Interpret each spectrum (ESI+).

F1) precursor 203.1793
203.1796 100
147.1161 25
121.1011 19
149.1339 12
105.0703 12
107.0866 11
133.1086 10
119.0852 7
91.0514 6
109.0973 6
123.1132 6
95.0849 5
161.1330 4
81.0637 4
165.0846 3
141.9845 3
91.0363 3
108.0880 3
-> The ion is C15H23+. Retention time: 7.6 min.

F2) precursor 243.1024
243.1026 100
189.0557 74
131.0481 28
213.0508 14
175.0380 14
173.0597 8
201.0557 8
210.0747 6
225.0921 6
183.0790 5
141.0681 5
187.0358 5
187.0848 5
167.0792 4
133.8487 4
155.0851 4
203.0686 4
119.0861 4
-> Tentative composition C15H15O3+. Retention time: 7.5 min.

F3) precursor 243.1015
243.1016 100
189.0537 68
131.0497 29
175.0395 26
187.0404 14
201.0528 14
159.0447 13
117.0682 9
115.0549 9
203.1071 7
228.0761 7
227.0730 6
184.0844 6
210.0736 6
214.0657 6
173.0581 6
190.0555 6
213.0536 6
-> The ion is C15H15O3+. A better scan would help confirm this. (p = 0.98). Retention time: 7.6 min.
Fragment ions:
- 115.0549 = C9H7+
- 131.0497 = C9H7O+
- 159.0447 = C10H7O2+ (C5H8O lost)
- 175.0395 = C10H7O3+ (C5H8 lost)
- 189.0537 = C11H9O3+ (C4H6 lost)
- 213.0536 = C13H9O3+ (C2H6 lost)
- 243.1016 = precursor
Possible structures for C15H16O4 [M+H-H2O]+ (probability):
- 19% Auraptenol, C=C(C)C(O)Cc1c(OC)ccc2ccc(=O)oc12
- 6% Micromarin F, COc1ccc2ccc(=O)oc2c1CC=C(C)CO
- 75% other

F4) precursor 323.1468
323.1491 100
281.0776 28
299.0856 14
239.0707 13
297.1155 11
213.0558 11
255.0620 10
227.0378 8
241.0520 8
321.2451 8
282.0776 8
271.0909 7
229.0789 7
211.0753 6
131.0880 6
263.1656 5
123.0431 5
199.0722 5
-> No formula scored well. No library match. Retention time: 7.4 min.

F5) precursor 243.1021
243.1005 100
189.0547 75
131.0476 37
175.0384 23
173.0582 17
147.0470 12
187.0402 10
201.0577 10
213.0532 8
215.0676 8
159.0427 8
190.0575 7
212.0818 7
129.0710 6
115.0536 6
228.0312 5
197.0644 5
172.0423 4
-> The ion is C15H15O3+. A better scan would help confirm this. Retention time: 7.5 min.

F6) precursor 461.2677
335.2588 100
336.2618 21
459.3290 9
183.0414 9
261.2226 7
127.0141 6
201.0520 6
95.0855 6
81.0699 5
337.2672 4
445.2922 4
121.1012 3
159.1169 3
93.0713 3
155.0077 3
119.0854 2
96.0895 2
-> Likely formula C23H41O7P ([M+H]+, ion C23H42O7P+). A better scan would help confirm this. (p = 0.81). Retention time: 7.5 min.
Fragment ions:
- 81.0699 = C6H9+
- 95.0855 = C7H11+
- 183.0414 = C5H12O5P+
- 201.0520 = C5H14O6P+
- 335.2588 = C21H35O3+
Possible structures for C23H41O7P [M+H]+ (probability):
- 44% CCC=CCC=CCC=CCCCCCCCC(=O)OCC(O)COP(=O)(O)OCC
- 56% other

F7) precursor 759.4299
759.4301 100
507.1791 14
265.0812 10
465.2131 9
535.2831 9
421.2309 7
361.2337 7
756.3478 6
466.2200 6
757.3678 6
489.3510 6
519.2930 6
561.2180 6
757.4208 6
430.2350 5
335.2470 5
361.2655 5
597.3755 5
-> Neutral losses: C6H10O5 to 597.3755. No formula scored well. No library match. Retention time: 7.7 min.

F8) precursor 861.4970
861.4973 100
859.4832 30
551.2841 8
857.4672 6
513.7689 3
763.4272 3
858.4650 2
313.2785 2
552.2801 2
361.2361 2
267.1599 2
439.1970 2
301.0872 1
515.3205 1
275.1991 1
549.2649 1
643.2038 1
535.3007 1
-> Tentative composition C45H74NaO14+. Retention time: 7.6 min.

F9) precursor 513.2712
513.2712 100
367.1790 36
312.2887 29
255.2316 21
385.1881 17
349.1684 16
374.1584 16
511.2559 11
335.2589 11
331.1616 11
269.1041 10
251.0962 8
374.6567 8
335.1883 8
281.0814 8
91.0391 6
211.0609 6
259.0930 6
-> Fragments with one fitting formula: 91.0391 C3H7O3+. No formula scored well. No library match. Retention time: 7.5 min.

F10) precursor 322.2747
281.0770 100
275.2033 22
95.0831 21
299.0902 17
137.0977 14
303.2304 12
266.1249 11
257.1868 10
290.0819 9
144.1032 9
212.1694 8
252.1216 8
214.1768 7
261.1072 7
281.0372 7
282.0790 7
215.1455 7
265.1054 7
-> Tentative composition C20H36NO2+. Some main peaks are unassigned, so the spectrum may be mixed. Retention time: 7.6 min.

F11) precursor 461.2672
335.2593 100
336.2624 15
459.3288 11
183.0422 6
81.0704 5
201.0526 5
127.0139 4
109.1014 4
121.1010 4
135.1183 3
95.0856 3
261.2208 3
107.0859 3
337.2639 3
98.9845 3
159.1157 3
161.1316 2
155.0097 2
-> Likely formula C23H41O7P ([M+H]+, ion C23H42O7P+). Retention time: 7.5 min.

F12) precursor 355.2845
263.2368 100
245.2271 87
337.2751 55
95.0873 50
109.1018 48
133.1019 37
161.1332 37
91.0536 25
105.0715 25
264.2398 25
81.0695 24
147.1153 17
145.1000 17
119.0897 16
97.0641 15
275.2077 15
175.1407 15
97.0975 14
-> Likely formula C21H38O4 ([M+H]+, ion C21H39O4+). Retention time: 7.4 min.

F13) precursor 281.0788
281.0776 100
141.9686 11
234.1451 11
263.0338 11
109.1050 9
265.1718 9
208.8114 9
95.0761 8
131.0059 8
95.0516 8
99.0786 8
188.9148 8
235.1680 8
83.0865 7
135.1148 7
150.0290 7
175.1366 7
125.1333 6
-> Tentative composition C15H14NaO4+. A better scan would help confirm this. Retention time: 7.4 min.

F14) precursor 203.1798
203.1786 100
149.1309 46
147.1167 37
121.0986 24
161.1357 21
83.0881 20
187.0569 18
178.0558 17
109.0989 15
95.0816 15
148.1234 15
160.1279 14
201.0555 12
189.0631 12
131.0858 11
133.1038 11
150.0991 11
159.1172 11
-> Tentative composition C15H23+. May be an in-source fragment. Some main peaks are unassigned, so the spectrum may be mixed. Retention time: 7.4 min.

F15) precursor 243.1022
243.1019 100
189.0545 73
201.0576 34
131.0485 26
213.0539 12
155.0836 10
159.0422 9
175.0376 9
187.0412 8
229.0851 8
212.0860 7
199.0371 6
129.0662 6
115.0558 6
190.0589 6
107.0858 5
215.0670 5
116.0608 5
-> The ion is C15H15O3+. A better scan would help confirm this. (p = 0.98). Retention time: 7.6 min.
Fragment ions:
- 107.0858 = C8H11+
- 131.0485 = C9H7O+
- 189.0545 = C11H9O3+ (C4H6 lost)
- 213.0539 = C13H9O3+ (C2H6 lost)
- 229.0851 = C14H13O3+ (CH2 lost)
- 243.1019 = precursor
Possible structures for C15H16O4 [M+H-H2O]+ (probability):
- 19% Auraptenol, C=C(C)C(O)Cc1c(OC)ccc2ccc(=O)oc12
- 6% Micromarin F, COc1ccc2ccc(=O)oc2c1CC=C(C)CO
- 75% other

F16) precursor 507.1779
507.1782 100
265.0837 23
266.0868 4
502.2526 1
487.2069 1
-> Tentative composition C30H28NaO6+. A better scan would help confirm this. (p = 0.84). Retention time: 7.7 min.
Fragment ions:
- 265.0837 = C15H14NaO3+
- 507.1782 = precursor

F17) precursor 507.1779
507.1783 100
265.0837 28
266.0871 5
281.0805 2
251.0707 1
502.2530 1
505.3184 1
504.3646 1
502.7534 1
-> Tentative composition C30H28NaO6+. (p = 0.86). Retention time: 7.7 min.
Fragment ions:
- 265.0837 = C15H14NaO3+
- 281.0805 = C17H13O4+
- 507.1783 = precursor

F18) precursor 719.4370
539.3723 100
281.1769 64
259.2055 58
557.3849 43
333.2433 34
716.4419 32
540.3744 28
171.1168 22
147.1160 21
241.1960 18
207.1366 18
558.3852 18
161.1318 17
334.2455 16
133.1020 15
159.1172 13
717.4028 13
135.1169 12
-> Tentative composition C40H63O11+. A better scan would help confirm this. (p = 0.77). Retention time: 7.7 min.
Fragment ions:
- 133.1020 = C10H13+
- 135.1169 = C10H15+
- 147.1160 = C11H15+
- 159.1172 = C12H15+
- 161.1318 = C12H17+
- 171.1168 = C13H15+
- 259.2055 = C18H27O+
- 333.2433 = C21H33O3+
- 539.3723 = C34H51O5+
- 557.3849 = C34H53O6+
Possible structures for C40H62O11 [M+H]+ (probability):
- 10% Hebelomic Acid F, CC(=O)OC1OC(C(C)(C)O)CCC1C1CCC2(C)C3=C(CCC12C)C1(C)CC(OC(=O)CC(C)(O)CC(=O)O)C(OC(C)=O)C(C)(C)C1CC3
- 90% other

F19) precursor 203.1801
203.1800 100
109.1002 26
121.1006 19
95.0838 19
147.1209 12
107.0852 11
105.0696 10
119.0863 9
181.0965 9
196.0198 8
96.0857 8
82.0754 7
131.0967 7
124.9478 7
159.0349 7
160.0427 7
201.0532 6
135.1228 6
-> Tentative composition C15H23+. Retention time: 7.7 min.

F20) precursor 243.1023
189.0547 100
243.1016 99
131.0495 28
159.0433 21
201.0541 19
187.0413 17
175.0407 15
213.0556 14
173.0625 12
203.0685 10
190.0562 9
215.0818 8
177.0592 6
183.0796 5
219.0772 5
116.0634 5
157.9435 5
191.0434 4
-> Likely formula C15H14O3 ([M+H]+, ion C15H15O3+). A better scan would help confirm this. (p = 0.75). Retention time: 7.6 min.
Fragment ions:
- 131.0495 = C9H7O+
- 159.0433 = C10H7O2+ (C5H8O lost)
- 183.0796 = C13H11O+ (C2H4O2 lost)
- 189.0547 = C11H9O3+ (C4H6 lost)
- 201.0541 = C12H9O3+ (C3H6 lost)
- 243.1016 = precursor
Possible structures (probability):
- 13% Auraptenol, C=C(C)C(O)Cc1c(OC)ccc2ccc(=O)oc12 as [M+H-H2O]+
- 6% Meranzin, COc1ccc2ccc(=O)oc2c1CC(O)C(C)(C)O as [M+H-2H2O]+
- 81% other

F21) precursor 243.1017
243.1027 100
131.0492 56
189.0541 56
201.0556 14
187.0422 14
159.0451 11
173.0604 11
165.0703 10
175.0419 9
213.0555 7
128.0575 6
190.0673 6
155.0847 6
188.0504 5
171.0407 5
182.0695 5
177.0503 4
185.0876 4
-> The ion is C15H15O3+. A better scan would help confirm this. (p = 0.97). Retention time: 7.5 min.
Fragment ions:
- 131.0492 = C9H7O+
- 155.0847 = C12H11+ (C3H4O3 lost)
- 165.0703 = C13H9+ (C2H6O3 lost)
- 173.0604 = C11H9O2+ (C4H6O lost)
- 189.0541 = C11H9O3+ (C4H6 lost)
- 243.1027 = precursor
Possible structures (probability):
- 28% Auraptenol, C=C(C)C(O)Cc1c(OC)ccc2ccc(=O)oc12 as [M+H-H2O]+
- 5% Meranzin, COc1ccc2ccc(=O)oc2c1CC(O)C(C)(C)O as [M+H-2H2O]+
- 67% other

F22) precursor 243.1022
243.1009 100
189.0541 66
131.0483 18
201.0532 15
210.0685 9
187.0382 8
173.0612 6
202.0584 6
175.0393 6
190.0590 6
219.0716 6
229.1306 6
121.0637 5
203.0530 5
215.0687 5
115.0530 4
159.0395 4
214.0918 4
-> The ion is C15H15O3+. A better scan would help confirm this. (p = 0.97). Retention time: 7.4 min.
Fragment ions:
- 121.0637 = C8H9O+
- 131.0483 = C9H7O+
- 175.0393 = C10H7O3+ (C5H8 lost)
- 187.0382 = C11H7O3+ (C4H8 lost)
- 189.0541 = C11H9O3+ (C4H6 lost)
- 243.1009 = precursor
Possible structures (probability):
- 19% Auraptenol, C=C(C)C(O)Cc1c(OC)ccc2ccc(=O)oc12 as [M+H-H2O]+
- 6% Meranzin, COc1ccc2ccc(=O)oc2c1CC(O)C(C)(C)O as [M+H-2H2O]+
- 4% Micromarin F, COc1ccc2ccc(=O)oc2c1CC=C(C)CO as [M+H-H2O]+
- 71% other

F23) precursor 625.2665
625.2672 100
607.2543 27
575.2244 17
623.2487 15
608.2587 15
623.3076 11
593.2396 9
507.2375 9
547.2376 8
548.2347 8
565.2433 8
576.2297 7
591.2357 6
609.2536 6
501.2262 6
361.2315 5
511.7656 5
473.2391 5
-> Tentative composition C35H37N4O7+. Retention time: 7.7 min.

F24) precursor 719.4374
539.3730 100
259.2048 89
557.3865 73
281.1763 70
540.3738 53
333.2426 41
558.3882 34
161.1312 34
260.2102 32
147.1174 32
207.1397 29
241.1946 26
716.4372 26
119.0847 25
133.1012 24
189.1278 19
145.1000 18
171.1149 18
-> Tentative composition C40H63O11+. A better scan would help confirm this. (p = 0.77). Retention time: 7.7 min.
Fragment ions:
- 119.0847 = C9H11+
- 133.1012 = C10H13+
- 147.1174 = C11H15+
- 189.1278 = C13H17O+
- 241.1946 = C18H25+
- 259.2048 = C18H27O+
- 333.2426 = C21H33O3+
- 539.3730 = C34H51O5+
Possible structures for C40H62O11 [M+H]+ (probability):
- 10% Hebelomic Acid F, CC(=O)OC1OC(C(C)(C)O)CCC1C1CCC2(C)C3=C(CCC12C)C1(C)CC(OC(=O)CC(C)(O)CC(=O)O)C(OC(C)=O)C(C)(C)C1CC3
- 90% other

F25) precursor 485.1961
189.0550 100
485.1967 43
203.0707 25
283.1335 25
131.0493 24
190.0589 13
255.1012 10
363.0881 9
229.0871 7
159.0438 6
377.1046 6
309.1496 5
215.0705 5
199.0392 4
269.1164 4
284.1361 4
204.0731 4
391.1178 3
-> Likely formula C30H28O6 ([M+H]+, ion C30H29O6+). (p = 0.89). Retention time: 7.7 min.
Fragment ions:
- 131.0493 = C9H7O+
- 159.0438 = C10H7O2+
- 189.0550 = C11H9O3+
- 199.0392 = C12H7O3+
- 203.0707 = C12H11O3+
- 215.0705 = C13H11O3+
- 255.1012 = C16H15O3+
- 269.1164 = C17H17O3+
- 283.1335 = C18H19O3+
- 485.1967 = precursor

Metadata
Species: Citrus sinensis
Acquired on: maXis 4G
Preparation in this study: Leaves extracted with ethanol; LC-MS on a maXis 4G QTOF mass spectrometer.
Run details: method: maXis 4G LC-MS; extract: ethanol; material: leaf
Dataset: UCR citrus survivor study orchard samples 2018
